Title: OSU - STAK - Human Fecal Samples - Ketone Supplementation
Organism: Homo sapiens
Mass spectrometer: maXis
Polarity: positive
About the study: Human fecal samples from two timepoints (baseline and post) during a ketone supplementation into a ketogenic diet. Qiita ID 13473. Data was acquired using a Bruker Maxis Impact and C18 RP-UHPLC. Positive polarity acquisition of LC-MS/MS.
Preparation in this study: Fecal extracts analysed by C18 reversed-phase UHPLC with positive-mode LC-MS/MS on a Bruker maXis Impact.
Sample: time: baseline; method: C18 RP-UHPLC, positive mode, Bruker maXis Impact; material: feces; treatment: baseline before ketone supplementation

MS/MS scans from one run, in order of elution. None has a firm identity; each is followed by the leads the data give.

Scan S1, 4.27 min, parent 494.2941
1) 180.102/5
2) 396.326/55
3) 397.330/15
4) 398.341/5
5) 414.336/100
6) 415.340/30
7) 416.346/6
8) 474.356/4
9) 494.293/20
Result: Ion C27H44NO5S+, likely [M+H]+ of C27H43NO5S; structure open.
Fragment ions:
  494.293 C27H44NO5S+ precursor
  414.336 C27H44NO2+ (loss of SO3)
  398.341 C27H44NO+ (loss of O4S)
  396.326 C27H42NO+ (loss of H2O4S)

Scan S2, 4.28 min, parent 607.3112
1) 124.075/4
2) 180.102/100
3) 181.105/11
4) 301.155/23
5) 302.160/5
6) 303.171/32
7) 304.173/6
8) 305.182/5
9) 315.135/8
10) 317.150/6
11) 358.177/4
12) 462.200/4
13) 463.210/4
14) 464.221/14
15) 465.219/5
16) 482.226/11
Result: Ion C33H43N4O7+, likely [M+H]+ of C33H42N4O7; structure open. Likely class: Tetrapyrroles and derivatives.
Fragment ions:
  482.226 C26H32N3O6+
  465.219 C30H29N2O3+
  464.221 C31H30NO3+
  463.210 C28H31O6+
  462.200 C26H28N3O5+
  358.177 C19H24N3O4+
  317.150 C17H21N2O4+
  315.135 C17H19N2O4+
  305.182 C12H25N4O5+
  303.171 C17H23N2O3+
  301.155 C17H21N2O3+
  124.075 C7H10NO+

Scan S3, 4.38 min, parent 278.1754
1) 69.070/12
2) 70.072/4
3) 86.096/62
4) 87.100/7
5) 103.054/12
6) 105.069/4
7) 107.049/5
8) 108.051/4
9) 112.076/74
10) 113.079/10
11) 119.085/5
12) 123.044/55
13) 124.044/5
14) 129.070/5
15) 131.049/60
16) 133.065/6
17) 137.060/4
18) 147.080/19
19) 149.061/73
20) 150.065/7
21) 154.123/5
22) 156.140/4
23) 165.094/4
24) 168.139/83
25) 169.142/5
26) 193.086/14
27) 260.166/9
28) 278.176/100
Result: Likely O=C(CCCCc1ccc(O)c(O)c1)N1CCCCC1 (C16H23NO3, [M+H]+). Likely class: Piperidines.
Candidates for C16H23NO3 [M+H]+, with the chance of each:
  O=C(CCCCc1ccc(O)c(O)c1)N1CCCCC1, p=0.75
  something else, p=0.25
Fragment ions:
  278.176 C16H24NO3+ precursor
  260.166 C16H22NO2+ (loss of H2O)
  193.086 C11H13O3+ (loss of C5H11N)
  168.139 C10H18NO+
  154.123 C9H16NO+
  149.061 C9H9O2+
  147.080 C10H11O+
  137.060 C8H9O2+
  133.065 C9H9O+
  131.049 C9H7O+
  129.070 C10H9+
  123.044 C7H7O2+
  119.085 C9H11+
  112.076 C6H10NO+
  107.049 C7H7O+ hydroxybenzyl
  105.069 C8H9+
  103.054 C8H7+
  86.096 C5H12N+
  69.070 C5H9+

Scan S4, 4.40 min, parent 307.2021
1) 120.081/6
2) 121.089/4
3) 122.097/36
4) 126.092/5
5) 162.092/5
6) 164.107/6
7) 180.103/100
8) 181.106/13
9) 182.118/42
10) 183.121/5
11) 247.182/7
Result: Tentative composition C17H27N2O3+. Another ion of the same compound would help confirm this.
Fragment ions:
  182.118 C10H16NO2+
  164.107 C10H14NO+
  162.092 C10H12NO+
  126.092 C7H12NO+
  122.097 C8H12N+

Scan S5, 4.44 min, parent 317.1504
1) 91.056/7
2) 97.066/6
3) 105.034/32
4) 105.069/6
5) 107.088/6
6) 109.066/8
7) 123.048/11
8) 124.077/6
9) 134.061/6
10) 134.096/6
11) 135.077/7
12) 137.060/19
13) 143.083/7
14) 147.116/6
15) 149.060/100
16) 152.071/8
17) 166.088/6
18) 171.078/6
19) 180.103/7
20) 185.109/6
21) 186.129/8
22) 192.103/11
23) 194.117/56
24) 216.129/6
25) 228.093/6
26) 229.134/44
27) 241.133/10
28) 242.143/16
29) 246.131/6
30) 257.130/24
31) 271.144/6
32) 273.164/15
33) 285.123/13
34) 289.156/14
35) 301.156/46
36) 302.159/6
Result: Ion C17H21N2O4+, likely [M+H]+ of C17H20N2O4; structure open.
Fragment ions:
  285.123 C16H17N2O3+ (loss of CH4O)
  271.144 C16H19N2O2+ (loss of CH2O2)
  241.133 C15H17N2O+ (loss of C2H4O3)
  229.134 C14H17N2O+ (loss of C3H4O3)
  194.117 C11H16NO2+
  192.103 C11H14NO2+
  152.071 C8H10NO2+
  149.060 C9H9O2+
  147.116 C11H15+
  137.060 C8H9O2+
  135.077 C4H11N2O3+
  134.096 C9H12N+
  109.066 C7H9O+
  105.069 C8H9+
  105.034 C7H5O+

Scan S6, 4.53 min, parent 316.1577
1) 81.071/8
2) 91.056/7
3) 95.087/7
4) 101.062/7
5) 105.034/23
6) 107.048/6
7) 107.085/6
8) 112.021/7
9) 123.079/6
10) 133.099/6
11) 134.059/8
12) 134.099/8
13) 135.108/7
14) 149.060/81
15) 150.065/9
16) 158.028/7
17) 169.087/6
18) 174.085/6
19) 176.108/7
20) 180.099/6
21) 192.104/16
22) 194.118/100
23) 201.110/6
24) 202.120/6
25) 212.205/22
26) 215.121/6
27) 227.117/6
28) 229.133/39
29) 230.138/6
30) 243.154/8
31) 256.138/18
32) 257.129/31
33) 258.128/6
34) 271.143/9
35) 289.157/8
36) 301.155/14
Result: Tentative composition C15H26NO4S+. The call may need more than this one scan.
Fragment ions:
  256.138 C13H22NO2S+ (loss of C2H4O2)
  194.118 C11H16NO2+
  169.087 C9H13O3+
  149.060 C9H9O2+
  134.059 C8H8NO+
  123.079 C8H11O+
  112.021 C5H6NS+
  107.085 C8H11+
  107.048 C7H7O+
  105.034 C7H5O+

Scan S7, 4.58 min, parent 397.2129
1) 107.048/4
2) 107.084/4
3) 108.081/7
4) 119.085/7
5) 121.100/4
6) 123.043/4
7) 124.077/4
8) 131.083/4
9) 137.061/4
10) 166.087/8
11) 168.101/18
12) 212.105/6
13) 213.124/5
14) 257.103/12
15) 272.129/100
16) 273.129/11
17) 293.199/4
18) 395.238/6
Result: Ion C23H29N2O4+, likely [M+H]+ of C23H28N2O4; structure open.
Fragment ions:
  272.129 C16H18NO3+
  213.124 C10H17N2O3+
  166.087 C9H12NO2+
  137.061 C8H9O2+
  121.100 C9H13+
  119.085 C9H11+
  108.081 C7H10N+
  107.048 C7H7O+

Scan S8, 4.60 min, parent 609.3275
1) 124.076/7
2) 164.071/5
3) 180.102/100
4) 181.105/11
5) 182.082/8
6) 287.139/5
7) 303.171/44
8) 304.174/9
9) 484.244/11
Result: Ion C33H45N4O7+, likely [M+H]+ of C33H44N4O7; structure open. Likely class: Tetrapyrroles and derivatives.
Candidates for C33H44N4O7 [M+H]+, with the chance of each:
  CCC1=C(C)C(Cc2[nH]c(Cc3[nH]c(CC4NC(=O)C(C)=C4CCO)c(C)c3CCC(=O)O)c(CCC(=O)O)c2C)NC1=O, p=0.30
  CC=C1C(=O)NC(Cc2[nH]c(Cc3[nH]c(=CC4NC(=O)C(C)C4CC)c(=CO)c3CCC(=O)O)c(CCC(=O)O)c2C)C1C, p=0.04
  CCC1C(=O)NC(Cc2[nH]c(Cc3[nH]c(C=C4NC(=O)C(C)C4CC)c(C)c3CCC(=O)O)c(CCC(=O)O)c2C)C1=CO, p=0.04
  something else, p=0.62
Fragment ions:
  484.244 C26H34N3O6+
  303.171 C17H23N2O3+
  287.139 C16H19N2O3+
  182.082 C9H12NO3+
  164.071 C9H10NO2+
  124.076 C7H10NO+

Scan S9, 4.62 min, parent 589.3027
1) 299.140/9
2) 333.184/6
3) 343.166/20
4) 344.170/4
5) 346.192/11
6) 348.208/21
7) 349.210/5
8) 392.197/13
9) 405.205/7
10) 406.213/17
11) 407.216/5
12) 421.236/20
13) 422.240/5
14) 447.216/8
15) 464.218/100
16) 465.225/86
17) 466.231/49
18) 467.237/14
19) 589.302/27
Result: Ion C33H41N4O6+, likely [M+H]+ of C33H40N4O6; structure open. Likely class: Tetrapyrroles and derivatives.
Candidates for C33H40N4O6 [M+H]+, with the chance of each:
  CC=C1C(=CC2=NC(=Cc3[nH]c(CC4NC(=O)C(CC)=C4C)c(C)c3CCC(=O)O)C(CCC(=O)O)=C2C)NC(=O)C1C (in silico), p=0.13
  something else, p=0.87
Fragment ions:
  589.302 C33H41N4O6+ precursor
  466.231 C26H32N3O5+
  464.218 C26H30N3O5+
  447.216 C28H31O5+
  406.213 C24H28N3O3+
  405.205 C26H29O4+
  392.197 C23H26N3O3+
  348.208 C22H26N3O+
  346.192 C22H24N3O+
  343.166 C19H23N2O4+
  333.184 C23H25O2+
  299.140 C17H19N2O3+

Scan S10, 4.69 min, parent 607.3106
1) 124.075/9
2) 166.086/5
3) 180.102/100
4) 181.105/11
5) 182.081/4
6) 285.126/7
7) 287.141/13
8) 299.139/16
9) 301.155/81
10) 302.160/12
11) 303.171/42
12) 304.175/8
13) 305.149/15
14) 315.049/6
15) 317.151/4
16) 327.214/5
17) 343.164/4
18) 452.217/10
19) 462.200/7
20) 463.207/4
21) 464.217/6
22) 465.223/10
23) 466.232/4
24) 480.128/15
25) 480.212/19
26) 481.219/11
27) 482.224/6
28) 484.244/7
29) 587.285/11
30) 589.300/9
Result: Ion C33H43N4O7+, likely [M+H]+ of C33H42N4O7; structure open. Likely class: Tetrapyrroles and derivatives. This scan alone may not settle the call.
Fragment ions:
  589.300 C33H41N4O6+ (loss of H2O)
  484.244 C26H34N3O6+
  481.219 C26H31N3O6+•
  480.212 C26H30N3O6+
  466.232 C26H32N3O5+
  464.217 C26H30N3O5+
  462.200 C26H28N3O5+
  452.217 C25H30N3O5+
  343.164 C19H23N2O4+
  315.049 C16H11O7+
  305.149 C16H21N2O4+
  303.171 C17H23N2O3+
  301.155 C17H21N2O3+
  299.139 C17H19N2O3+
  287.141 C19H17N3+•
  182.081 C9H12NO3+
  166.086 C9H12NO2+
  124.075 C7H10NO+

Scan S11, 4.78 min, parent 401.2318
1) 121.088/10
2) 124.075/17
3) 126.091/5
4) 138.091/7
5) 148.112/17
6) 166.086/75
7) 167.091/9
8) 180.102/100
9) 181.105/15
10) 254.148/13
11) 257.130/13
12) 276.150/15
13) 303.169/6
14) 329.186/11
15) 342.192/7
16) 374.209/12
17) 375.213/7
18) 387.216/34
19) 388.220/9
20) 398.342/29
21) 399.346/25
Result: Low-mass fragments fit 148.112 C10H14N+, 138.091 C8H12NO+. Formula: undetermined. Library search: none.

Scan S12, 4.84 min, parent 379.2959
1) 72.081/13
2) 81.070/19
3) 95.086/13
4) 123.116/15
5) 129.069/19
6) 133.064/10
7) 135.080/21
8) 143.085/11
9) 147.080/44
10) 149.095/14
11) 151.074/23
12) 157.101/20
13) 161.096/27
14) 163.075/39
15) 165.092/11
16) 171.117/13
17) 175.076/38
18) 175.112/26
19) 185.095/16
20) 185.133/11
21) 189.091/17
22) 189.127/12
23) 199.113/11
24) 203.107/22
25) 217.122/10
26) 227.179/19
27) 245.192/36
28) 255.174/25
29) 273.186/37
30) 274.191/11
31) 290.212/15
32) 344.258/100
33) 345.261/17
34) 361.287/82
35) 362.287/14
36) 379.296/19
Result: Tentative composition C22H39N2O3+.
Fragment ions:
  379.296 C22H39N2O3+ precursor
  344.258 C22H34NO2+ (loss of H2O + NH3)
  290.212 C18H28NO2+ (loss of C4H11NO)
  203.107 C13H15O2+
  189.127 C13H17O+
  189.091 C12H13O2+
  185.133 C14H17+
  185.095 C13H13O+
  175.112 C12H15O+
  171.117 C13H15+
  165.092 C10H13O2+
  163.075 C10H11O2+
  161.096 C11H13O+
  157.101 C12H13+
  151.074 C9H11O2+
  149.095 C10H13O+
  147.080 C10H11O+
  143.085 C11H11+
  135.080 C9H11O+
  133.064 C9H9O+
  129.069 C10H9+
  95.086 C7H11+
  81.070 C6H9+
  72.081 C4H10N+

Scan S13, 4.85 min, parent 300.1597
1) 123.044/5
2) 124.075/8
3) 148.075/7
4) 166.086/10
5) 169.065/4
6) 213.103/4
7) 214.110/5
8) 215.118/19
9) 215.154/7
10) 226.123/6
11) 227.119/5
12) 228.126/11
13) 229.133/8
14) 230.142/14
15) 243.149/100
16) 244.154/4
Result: Likely calcium adduct ion: CaC12H26N3O3+.

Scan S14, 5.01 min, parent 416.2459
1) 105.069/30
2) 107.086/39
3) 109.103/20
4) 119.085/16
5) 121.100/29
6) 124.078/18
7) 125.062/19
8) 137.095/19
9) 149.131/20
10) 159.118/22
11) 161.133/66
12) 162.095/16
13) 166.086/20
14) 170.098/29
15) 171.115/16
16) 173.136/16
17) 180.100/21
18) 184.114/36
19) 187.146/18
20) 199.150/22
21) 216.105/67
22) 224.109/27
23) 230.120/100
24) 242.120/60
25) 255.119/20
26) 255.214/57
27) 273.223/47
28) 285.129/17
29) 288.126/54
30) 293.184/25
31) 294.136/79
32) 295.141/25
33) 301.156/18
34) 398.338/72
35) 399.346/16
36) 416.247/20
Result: Low-mass fragments fit 161.133 C12H17+, 121.100 C9H13+, 107.086 C8H11+, 105.069 C8H9+. Formula: undetermined. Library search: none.

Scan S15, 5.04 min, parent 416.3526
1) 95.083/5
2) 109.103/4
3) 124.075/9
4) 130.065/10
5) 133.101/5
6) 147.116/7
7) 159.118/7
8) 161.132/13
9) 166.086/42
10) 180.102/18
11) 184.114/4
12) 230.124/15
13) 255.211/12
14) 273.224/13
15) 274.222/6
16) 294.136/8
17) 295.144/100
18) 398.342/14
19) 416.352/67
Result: Composition C27H46NO2+; not identified further.

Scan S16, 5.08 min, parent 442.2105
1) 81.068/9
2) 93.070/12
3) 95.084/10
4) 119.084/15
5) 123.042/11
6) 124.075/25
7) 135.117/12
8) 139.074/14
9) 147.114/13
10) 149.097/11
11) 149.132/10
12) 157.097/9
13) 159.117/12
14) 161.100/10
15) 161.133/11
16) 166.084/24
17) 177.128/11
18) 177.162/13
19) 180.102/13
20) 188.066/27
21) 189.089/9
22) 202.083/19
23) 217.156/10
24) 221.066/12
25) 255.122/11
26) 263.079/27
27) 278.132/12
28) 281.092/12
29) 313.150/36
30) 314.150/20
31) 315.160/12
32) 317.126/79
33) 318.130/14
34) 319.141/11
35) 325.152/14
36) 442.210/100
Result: Low-mass fragments fit 159.117 C12H15+, 157.097 C7H13N2O2+, 149.132 C11H17+, 149.097 C10H13O+, 135.117 C10H15+, 93.070 C7H9+. Formula: undetermined. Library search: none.
